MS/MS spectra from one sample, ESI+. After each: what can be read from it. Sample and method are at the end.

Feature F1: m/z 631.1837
>50%: 312.063 [C18H11NNaO3+]
15-50%: 631.191 [C38H28N2NaO6+ (precursor)]
4-15%: 326.078 [C19H13NNaO3+], 327.087 [C18H15O6+], 479.096
<4%: 89.883, 91.938, 214.203, 336.979, 498.878, 565.930, 603.143
What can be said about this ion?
[M+Na]+ of C38H28N2O6; best candidate, uncertain: COC(c1ccc(O)cc1)C1(OC)C(=O)C(=C2C(=O)C(=Cc3ccc(O)cc3)c3[nH]c4ccccc4c32)c2c1[nH]c1ccccc21. This ion alone may not settle the call. Elutes at 279 s.

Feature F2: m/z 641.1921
>50%: 137.060 [C8H9O2+], 389.129 [C26H17N2O2+], 417.124 [C27H17N2O3+]
15-50%: 416.116 [C27H16N2O3+•], 419.139 [C27H19N2O3+]
4-15%: 121.029 [C7H5O2+], 252.102 [C16H14NO2+], 274.087 [C18H12NO2+], 361.135 [C25H17N2O+], 371.114 [C20H19O7+], 372.126, 387.113 [C26H15N2O2+], 388.120 [C23H18NO5+], 399.113 [C27H15N2O2+], 401.129 [C27H17N2O2+], 404.116, 415.107 [C27H15N2O3+], 431.140 [C28H19N2O3+], 445.121 [C33H17O2+], 447.132 [C25H21NO7+•], 449.152, 473.114 [C29H17N2O5+], 475.131 [C29H19N2O5+], 477.147 [C29H21N2O5+], 505.140 [C30H21N2O6+], 521.152, 549.146 [C35H21N2O5+ (C3H8O3 lost)], 581.169 [C36H25N2O6+ (C2H4O2 lost)]
<4%: 314.080, 330.077, 443.101, 522.155, 553.173, 565.179, 609.167, 641.184
What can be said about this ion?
Ion formula probably C38H29N2O8+. Elutes at 279 s.

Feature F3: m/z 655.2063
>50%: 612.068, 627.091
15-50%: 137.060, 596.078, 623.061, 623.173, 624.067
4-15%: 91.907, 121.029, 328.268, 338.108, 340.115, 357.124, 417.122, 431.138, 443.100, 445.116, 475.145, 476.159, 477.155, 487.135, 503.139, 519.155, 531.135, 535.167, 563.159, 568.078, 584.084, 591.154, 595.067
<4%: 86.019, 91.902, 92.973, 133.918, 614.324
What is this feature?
Ion formula probably C39H31N2O8+. This scan alone may not settle the call. Some main peaks are unassigned, so the spectrum may be mixed. Elutes at 279 s.

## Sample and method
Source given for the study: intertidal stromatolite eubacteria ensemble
Instrument: Q Exactive
Preparation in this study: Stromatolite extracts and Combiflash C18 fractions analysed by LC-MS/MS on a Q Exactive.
Run details: setting: intertidal pool
Dataset: South African Stromatolites 03/18 Scoenmakerskop
